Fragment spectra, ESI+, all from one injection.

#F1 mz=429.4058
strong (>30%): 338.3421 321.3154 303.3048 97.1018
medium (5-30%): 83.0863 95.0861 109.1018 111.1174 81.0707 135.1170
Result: Tentative composition C25H53N2O3+. This scan alone may not settle the call. (p = 0.76). Retention 5.5 min.
Fragment ions: 338.3421: C22H44NO+ (C3H9NO2 lost); 321.3154: C22H41O+; 303.3048: C22H39+; 135.1170: C10H15+; 111.1174: C8H15+; 109.1018: C8H13+; 97.1018: C7H13+; 95.0861: C7H11+; 83.0863: C6H11+; 81.0707: C6H9+

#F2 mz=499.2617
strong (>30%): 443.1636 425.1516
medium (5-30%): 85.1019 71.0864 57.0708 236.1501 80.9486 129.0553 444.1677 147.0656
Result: The ion is C31H40KO3+. This ion alone may not settle the call. Much of the strong signal is not assigned to this ion. Retention 5.5 min.

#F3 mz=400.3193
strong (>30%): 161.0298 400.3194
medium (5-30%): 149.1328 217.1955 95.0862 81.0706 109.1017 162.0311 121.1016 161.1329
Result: Likely formula C24H43NO2 ([M+Na]+, ion C24H43NNaO2+). This ion alone may not settle the call. (p = 0.75). Retention 5.5 min.
Fragment ions: 400.3194: precursor; 217.1955: C16H25+; 161.1329: C12H17+; 149.1328: C11H17+; 121.1016: C9H13+; 109.1017: C8H13+; 95.0862: C7H11+; 81.0706: C6H9+

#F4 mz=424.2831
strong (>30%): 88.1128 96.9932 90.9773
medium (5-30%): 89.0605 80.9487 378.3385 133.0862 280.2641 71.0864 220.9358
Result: Fragments with one fitting formula: 89.0605 C4H9O2+, 88.1128 C5H14N+, 71.0864 C5H11+. Commonly read as 89.0605 (polyethylene glycol unit), though other structures fit. No confident formula. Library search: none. Retention 5.5 min.

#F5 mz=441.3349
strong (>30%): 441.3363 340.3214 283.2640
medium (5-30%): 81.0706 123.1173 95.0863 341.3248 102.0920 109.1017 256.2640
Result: Fragments with one fitting formula: 109.1017 C8H13+, 102.0920 C5H12NO+, 95.0863 C7H11+, 81.0706 C6H9+. Candidate ion formulas, none certain: C24H45N2O5+ (score 0.10, explains 73%). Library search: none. Retention 5.5 min.

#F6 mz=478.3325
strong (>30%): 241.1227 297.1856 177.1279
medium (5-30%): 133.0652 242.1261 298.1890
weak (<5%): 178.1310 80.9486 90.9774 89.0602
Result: [M+NH4]+ of C31H40O3; a weak lead is Cc1cc(Cc2cc(C)cc(C(C)(C)C)c2O)c(O)c(Cc2cc(C)cc(C(C)(C)C)c2O)c1 or something close to it. Likely class: Benzene and substituted derivatives. (p = 0.51). Retention 5.5 min.
Possible structures for C31H40O3 [M+NH4]+ (probability): Cc1cc(Cc2cc(C)cc(C(C)(C)C)c2O)c(O)c(Cc2cc(C)cc(C(C)(C)C)c2O)c1 28%; Cc1cc(Cc2cc(C)c(O)c(C(C)(C)C)c2)c(O)c(Cc2cc(C)c(O)c(C(C)(C)C)c2)c1 (in silico) 6%; not listed 66%
Fragment ions: 297.1856: C20H25O2+; 241.1227: C16H17O2+; 177.1279: C12H17O+; 133.0652: C9H9O+

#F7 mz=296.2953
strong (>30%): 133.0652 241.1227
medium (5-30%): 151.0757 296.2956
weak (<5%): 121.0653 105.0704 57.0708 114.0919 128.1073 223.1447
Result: Tentative composition C19H38NO+. This scan alone may not settle the call. Retention 5.5 min.

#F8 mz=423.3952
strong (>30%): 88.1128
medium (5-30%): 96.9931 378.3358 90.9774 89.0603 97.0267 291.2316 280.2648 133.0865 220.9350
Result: Fragments with one fitting formula: 133.0865 C6H13O3+, 89.0603 C4H9O2+, 88.1128 C5H14N+. Commonly read as 89.0603 (polyethylene glycol unit), though other structures fit. No confident formula. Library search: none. Retention 5.5 min.

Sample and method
Source: Mus musculus
Acquired on: Q Exactive Plus
Material: cells
Dose: 0
Strain: Neuro-2a
Treatment: untreated control
Title: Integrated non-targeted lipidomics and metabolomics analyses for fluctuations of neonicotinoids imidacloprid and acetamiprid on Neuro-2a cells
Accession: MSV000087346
